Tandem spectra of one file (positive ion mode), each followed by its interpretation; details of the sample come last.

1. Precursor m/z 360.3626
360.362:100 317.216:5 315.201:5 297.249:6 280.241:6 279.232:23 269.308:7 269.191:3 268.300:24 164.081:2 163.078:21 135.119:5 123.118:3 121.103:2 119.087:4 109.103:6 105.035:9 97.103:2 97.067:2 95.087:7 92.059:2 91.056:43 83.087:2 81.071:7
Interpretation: Ion formula C25H46N+; adduct and structure open. Retention 5.3 min.

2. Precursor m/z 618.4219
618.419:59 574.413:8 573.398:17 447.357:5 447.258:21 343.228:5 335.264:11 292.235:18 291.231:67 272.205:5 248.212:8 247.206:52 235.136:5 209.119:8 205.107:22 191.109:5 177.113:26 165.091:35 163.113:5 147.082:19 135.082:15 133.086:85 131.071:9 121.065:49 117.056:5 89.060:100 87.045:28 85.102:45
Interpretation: Fragments with one fitting formula: 131.071 C6H11O3+, 89.060 C4H9O2+, 87.045 C4H7O2+, 85.102 C6H13+. Often a marker: 89.060 (polyethylene glycol unit); isomers are possible. No confident formula. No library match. Retention 5.6 min.

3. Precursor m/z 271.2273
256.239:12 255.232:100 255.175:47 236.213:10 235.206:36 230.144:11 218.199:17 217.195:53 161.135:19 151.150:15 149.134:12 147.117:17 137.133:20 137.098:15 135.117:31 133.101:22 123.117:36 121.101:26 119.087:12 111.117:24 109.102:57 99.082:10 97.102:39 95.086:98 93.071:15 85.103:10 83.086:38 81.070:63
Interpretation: C16H31O3+; most likely C16H30O3 as [M+H]+. No structure assigned. Retention 5.4 min.
Assigned peaks: 235.206 C16H27O+ (loss of 2 H2O); 217.195 C16H25+ (loss of 3 H2O); 147.117 C11H15+ (loss of C5H16O3); 137.133 C10H17+ (loss of C6H14O3); 135.117 C10H15+ (loss of C6H16O3); 133.101 C10H13+ (loss of C6H18O3); 123.117 C9H15+ (loss of C7H16O3); 121.101 C9H13+ (loss of C7H18O3); 111.117 C8H15+ (loss of C8H16O3); 109.102 C8H13+ (loss of C8H18O3); 99.082 C6H11O+ (loss of C10H20O2); 97.102 C7H13+ (loss of C9H18O3); 95.086 C7H11+ (loss of C9H20O3); 83.086 C6H11+ (loss of C10H20O3); 81.070 C6H9+ (loss of C10H22O3)

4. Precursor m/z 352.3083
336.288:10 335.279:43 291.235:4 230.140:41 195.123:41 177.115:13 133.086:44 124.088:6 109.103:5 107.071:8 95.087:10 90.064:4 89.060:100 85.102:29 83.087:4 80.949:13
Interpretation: Fragments with one fitting formula: 89.060 C4H9O2+, 85.102 C6H13+. Often a marker: 89.060 (polyethylene glycol unit); isomers are possible. No confident formula. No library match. Retention 5.3 min.

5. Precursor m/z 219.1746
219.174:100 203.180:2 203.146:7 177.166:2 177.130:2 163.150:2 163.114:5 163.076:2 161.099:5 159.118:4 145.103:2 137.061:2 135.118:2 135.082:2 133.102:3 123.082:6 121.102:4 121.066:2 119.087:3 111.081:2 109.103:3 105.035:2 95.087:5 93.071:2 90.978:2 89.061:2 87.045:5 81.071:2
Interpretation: Ion formula C15H23O+; adduct and structure open. Retention 5.4 min.

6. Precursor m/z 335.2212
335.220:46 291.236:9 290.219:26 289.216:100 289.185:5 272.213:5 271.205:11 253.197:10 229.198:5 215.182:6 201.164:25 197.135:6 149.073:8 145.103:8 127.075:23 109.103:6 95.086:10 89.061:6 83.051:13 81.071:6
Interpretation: Best ion formula, uncertain: C20H31O4+. This ion alone may not settle the call. Retention 5.3 min.
Assigned peaks: 335.220 C20H31O4+ (precursor); 289.216 C19H29O2+ (loss of CH2O2); 253.197 C19H25+ (loss of CH6O4); 201.164 C15H21+ (loss of C5H10O4); 127.075 C7H11O2+; 95.086 C7H11+

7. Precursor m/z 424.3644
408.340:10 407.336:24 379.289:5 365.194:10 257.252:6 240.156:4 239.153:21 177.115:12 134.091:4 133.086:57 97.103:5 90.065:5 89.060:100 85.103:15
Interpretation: Tentatively Laureth-5, CCCCCCCCCCCCOCCOCCOCCOCCOCCO or a related isomer (C22H46O6, [M+NH4]+). This scan alone may not settle the call. Retention 5.6 min.
Assigned peaks: 407.336 C22H47O6+ (loss of NH3)
Chance of each structure for C22H46O6 [M+NH4]+: Laureth-5, CCCCCCCCCCCCOCCOCCOCCOCCOCCO 52%; none of these 48%

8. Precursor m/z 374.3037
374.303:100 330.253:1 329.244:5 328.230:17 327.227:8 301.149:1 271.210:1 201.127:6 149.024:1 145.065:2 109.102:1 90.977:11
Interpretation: Ion formula C22H41NNaO2+; adduct and structure open. This ion alone may not settle the call. Retention 5.6 min.

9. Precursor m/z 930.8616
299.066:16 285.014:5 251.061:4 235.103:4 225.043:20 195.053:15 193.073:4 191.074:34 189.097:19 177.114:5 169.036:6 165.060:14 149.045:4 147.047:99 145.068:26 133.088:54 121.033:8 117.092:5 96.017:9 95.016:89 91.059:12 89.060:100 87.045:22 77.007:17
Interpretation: Fragments with one fitting formula: 117.092 C6H13O2+, 89.060 C4H9O2+, 87.045 C4H7O2+. Often a marker: 89.060 (polyethylene glycol unit); isomers are possible. No confident formula. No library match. Retention 5.8 min.

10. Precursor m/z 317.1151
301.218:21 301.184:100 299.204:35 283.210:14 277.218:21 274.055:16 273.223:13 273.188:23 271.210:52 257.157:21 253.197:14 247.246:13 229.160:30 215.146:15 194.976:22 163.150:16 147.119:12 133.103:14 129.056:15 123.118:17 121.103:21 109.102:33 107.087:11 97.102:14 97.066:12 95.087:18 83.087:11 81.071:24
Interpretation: Fragments with one fitting formula: 109.102 C8H13+, 107.087 C8H11+. No confident formula. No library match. Retention 5.4 min.

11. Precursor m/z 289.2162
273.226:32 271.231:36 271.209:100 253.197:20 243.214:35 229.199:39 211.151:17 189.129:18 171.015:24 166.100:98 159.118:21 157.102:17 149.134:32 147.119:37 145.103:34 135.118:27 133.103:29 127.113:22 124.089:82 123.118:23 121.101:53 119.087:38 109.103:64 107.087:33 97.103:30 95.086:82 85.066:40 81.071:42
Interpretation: Mass differences fit 2 H2O to 253.197. Fragments with one fitting formula: 157.102 C12H13+, 127.113 C8H15O+, 123.118 C9H15+, 121.101 C9H13+, 95.086 C7H11+. No confident formula. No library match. Retention 5.3 min.

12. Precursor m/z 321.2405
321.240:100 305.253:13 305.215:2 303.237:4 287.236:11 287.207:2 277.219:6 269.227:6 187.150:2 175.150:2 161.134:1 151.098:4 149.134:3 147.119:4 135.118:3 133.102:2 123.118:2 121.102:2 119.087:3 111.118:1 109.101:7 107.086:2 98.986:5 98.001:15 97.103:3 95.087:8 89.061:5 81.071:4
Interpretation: C18H34NaO3+; most likely C18H34O3 as [M+Na]+. No structure assigned. Retention 5.5 min.

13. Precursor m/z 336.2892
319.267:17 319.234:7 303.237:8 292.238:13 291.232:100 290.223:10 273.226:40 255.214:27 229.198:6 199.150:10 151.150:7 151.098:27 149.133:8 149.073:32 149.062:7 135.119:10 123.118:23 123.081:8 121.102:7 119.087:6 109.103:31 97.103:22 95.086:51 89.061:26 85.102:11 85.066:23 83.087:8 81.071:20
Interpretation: Best ion formula, uncertain: C21H38NO2+. The call may need more than this one scan. Retention 5.5 min.

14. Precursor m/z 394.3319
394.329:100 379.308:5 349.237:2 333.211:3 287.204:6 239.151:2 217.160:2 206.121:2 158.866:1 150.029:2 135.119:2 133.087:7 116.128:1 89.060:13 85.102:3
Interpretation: Fragments with one fitting formula: 89.060 C4H9O2+, 85.102 C6H13+. Often a marker: 89.060 (polyethylene glycol unit); isomers are possible. No confident formula. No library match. Retention 5.3 min.

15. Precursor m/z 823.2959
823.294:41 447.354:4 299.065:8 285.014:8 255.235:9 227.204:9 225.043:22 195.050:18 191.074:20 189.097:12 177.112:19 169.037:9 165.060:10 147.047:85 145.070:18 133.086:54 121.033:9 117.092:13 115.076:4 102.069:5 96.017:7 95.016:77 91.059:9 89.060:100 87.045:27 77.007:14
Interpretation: Fragments with one fitting formula: 89.060 C4H9O2+, 87.045 C4H7O2+. Often a marker: 89.060 (polyethylene glycol unit); isomers are possible. No confident formula. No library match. Retention 5.5 min.

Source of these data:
Source given for the study: environmental samples
Instrument: Q-Exactive
Preparation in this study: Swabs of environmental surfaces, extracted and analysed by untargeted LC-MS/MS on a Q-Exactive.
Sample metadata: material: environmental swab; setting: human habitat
Project: MS Human Habitat Group 2
Tags: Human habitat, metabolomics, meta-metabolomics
